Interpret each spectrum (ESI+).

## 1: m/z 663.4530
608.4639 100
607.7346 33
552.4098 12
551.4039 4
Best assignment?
Ion formula C42H64O4P+; adduct and structure open. This scan alone may not settle the call. Some main peaks are unassigned, so the spectrum may be mixed. Observed at 21.2 min.

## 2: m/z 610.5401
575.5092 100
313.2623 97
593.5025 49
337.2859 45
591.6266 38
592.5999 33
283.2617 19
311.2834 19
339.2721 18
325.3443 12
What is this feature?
Tentative composition C37H72NO5+. Observed at 22.4 min.

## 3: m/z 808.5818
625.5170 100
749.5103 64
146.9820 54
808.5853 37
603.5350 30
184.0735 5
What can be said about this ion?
Ion formula C44H84NNaO8P+; adduct and structure open. Observed at 21.1 min.
Fragment ions: 808.5853: C44H84NNaO8P+ (precursor); 749.5103: C41H75NaO8P+; 603.5350: C39H71O4+; 146.9820: C2H5NaO4P+

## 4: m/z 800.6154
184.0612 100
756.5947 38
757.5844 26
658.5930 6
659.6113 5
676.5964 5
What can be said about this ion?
Likely formula C45H86NO8P ([M+H]+, ion C45H87NO8P+). This scan alone may not settle the call. Observed at 21.7 min.
Fragment ions: 659.6113: C40H84O4P+; 184.0612: C8H10NO4+

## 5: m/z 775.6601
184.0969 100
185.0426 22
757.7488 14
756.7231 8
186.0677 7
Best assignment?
Tentatively the lipid PE-Cer 42:1;O2 (C44H89N2O6P, [M+H]+). What was isolated is the M+2 isotope of that ion. Observed at 22.7 min.

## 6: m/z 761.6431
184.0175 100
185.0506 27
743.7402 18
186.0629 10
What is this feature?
Tentative composition C43H88N2O6P+. What was isolated is the M+2 isotope of that ion. Observed at 22.1 min.

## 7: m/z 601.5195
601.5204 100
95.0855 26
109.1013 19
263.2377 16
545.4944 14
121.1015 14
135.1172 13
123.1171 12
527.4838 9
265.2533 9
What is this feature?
Tentative composition C39H69O4+. Observed at 22.5 min.
Fragment ions: 601.5204: C39H69O4+ (precursor); 545.4944: C36H65O3+; 527.4838: C36H63O2+; 265.2533: C18H33O+; 263.2377: C18H31O+; 135.1172: C10H15+; 123.1171: C9H15+; 121.1015: C9H13+; 109.1013: C8H13+; 95.0855: C7H11+

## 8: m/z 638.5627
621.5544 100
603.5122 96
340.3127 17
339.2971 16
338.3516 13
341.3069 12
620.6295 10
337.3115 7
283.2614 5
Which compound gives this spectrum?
Tentative composition C39H74NO5+. What was isolated is the M+2 isotope of that ion. Observed at 22.6 min.

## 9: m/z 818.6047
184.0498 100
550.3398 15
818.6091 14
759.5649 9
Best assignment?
Tentative composition C48H85NO7P+. This scan alone may not settle the call. Observed at 21.1 min.

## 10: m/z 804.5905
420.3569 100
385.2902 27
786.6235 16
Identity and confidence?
Ion formula C47H83NO7P+; adduct and structure open. This scan alone may not settle the call. Observed at 22.8 min.

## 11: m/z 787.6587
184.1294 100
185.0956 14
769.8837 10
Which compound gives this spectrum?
Tentative composition C45H90N2O6P+. What was isolated is the M+2 isotope of that ion. Observed at 22.0 min.

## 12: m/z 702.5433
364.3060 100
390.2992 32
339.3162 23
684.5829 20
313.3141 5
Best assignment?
Tentative composition C39H77NO7P+. This scan alone may not settle the call. Observed at 21.8 min.

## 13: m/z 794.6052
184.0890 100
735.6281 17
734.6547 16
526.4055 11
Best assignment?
Likely formula C46H84NO7P ([M+H]+, ion C46H85NO7P+). This scan alone may not settle the call. Observed at 21.6 min.

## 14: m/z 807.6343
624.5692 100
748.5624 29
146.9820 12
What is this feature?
Tentatively the lipid SM 40:2;O2 (C45H89N2O6P, [M+Na]+). Observed at 22.3 min.
Fragment ions: 748.5624: C42H80NNaO6P+; 624.5692: C40H75NNaO2+; 146.9820: C2H5NaO4P+

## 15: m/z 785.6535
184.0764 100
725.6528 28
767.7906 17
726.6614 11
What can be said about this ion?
Tentatively the lipid SM 40:2;O2 (C45H89N2O6P, [M+H]+). Observed at 22.6 min.
Fragment ions: 184.0764: C12H10NO+

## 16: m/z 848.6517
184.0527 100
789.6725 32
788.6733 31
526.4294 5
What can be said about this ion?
Likely formula C50H90NO7P ([M+H]+, ion C50H91NO7P+). This scan alone may not settle the call. Observed at 22.8 min.

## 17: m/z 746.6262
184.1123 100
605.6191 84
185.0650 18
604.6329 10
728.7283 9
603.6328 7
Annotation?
Tentative composition C42H86N2O6P+. What was isolated is the M+1 isotope of that ion. Observed at 21.4 min.

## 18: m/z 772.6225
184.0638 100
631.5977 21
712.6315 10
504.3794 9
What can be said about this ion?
Tentative composition C44H87NO7P+. This scan alone may not settle the call. Observed at 22.8 min.

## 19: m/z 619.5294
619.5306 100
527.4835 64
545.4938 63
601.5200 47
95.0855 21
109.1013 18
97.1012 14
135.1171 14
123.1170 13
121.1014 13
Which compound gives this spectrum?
Likely formula C39H70O5 ([M+H]+, ion C39H71O5+). Observed at 22.5 min.
Fragment ions: 619.5306: C39H71O5+ (precursor); 601.5200: C39H69O4+; 545.4938: C36H65O3+; 527.4835: C36H63O2+; 135.1171: C10H15+; 123.1170: C9H15+; 121.1014: C9H13+; 109.1013: C8H13+; 97.1012: C7H13+; 95.0855: C7H11+

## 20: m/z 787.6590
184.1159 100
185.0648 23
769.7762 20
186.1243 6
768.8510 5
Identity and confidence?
Tentative composition C45H90N2O6P+. What was isolated is the M+2 isotope of that ion. Observed at 22.4 min.

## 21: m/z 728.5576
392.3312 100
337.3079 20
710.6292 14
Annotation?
Ion formula C41H79NO7P+; adduct and structure open. Likely class: Glycerophospholipids. This scan alone may not settle the call. Observed at 22.3 min.
Fragment ions: 392.3312: C28H42N+

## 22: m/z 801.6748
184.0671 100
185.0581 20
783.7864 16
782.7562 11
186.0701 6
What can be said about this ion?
Tentative composition C46H92N2O6P+. What was isolated is the M+2 isotope of that ion. Observed at 22.7 min.

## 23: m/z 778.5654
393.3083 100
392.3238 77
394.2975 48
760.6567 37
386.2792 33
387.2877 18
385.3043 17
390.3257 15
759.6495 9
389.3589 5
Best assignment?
Tentative composition C45H79NO7P+. What was isolated is the M+2 isotope of that ion. Observed at 21.6 min.

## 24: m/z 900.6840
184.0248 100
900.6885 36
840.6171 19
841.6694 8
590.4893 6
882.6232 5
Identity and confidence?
Tentative composition C54H95NO7P+. This scan alone may not settle the call. Observed at 22.8 min.

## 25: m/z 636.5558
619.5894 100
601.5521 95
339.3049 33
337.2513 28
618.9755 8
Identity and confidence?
Likely inorganic or metal-containing ion. Observed at 22.7 min.

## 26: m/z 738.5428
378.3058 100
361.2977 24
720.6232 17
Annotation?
Ion formula C42H77NO7P+; adduct and structure open. This scan alone may not settle the call. Observed at 21.2 min.
Fragment ions: 361.2977: C23H39NO2+•

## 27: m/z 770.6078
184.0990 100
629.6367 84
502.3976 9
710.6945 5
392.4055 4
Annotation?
Tentative composition C44H85NO7P+. This scan alone may not settle the call. Some main peaks are unassigned, so the spectrum may be mixed. Observed at 21.9 min.

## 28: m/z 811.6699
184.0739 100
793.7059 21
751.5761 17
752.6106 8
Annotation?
Likely formula C47H91N2O6P ([M+H]+, ion C47H92N2O6P+). This scan alone may not settle the call. Observed at 22.5 min.
Fragment ions: 184.0739: C5H15NO4P+

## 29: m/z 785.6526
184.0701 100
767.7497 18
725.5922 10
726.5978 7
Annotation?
Ion formula C45H90N2O6P+; adduct and structure open. Observed at 22.0 min.

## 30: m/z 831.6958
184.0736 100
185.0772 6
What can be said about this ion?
Likely formula C47H95N2O7P ([M+H]+, ion C47H96N2O7P+). Observed at 22.6 min.
Fragment ions: 184.0736: C5H15NO4P+

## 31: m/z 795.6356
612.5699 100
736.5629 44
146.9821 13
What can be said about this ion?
Likely formula C44H89N2O6P ([M+Na]+, ion C44H89N2NaO6P+). Observed at 22.8 min.
Fragment ions: 736.5629: C41H80NNaO6P+; 146.9821: C2H5NaO4P+

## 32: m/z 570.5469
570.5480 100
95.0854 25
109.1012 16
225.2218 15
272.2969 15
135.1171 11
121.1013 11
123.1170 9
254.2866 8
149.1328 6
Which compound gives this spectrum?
Tentative composition C35H72NO4+. This scan alone may not settle the call. Observed at 22.7 min.
Fragment ions: 570.5480: C35H72NO4+ (precursor); 225.2218: C15H29O+; 149.1328: C11H17+; 135.1171: C10H15+; 123.1170: C9H15+; 121.1013: C9H13+; 109.1012: C8H13+; 95.0854: C7H11+

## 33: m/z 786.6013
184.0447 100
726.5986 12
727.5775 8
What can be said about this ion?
Tentative composition C44H85NO8P+. Observed at 21.6 min.

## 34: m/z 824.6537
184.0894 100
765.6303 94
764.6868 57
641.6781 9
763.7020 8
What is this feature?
Ion formula C48H91NO7P+; adduct and structure open. This scan alone may not settle the call. Some main peaks are unassigned, so the spectrum may be mixed. Observed at 22.7 min.

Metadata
Sample origin: Homo sapiens
MS platform: LTQ Velos ETD
Clinical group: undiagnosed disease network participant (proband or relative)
Method: LC-MS/MS lipidomics positive mode
Material: blood plasma
Title: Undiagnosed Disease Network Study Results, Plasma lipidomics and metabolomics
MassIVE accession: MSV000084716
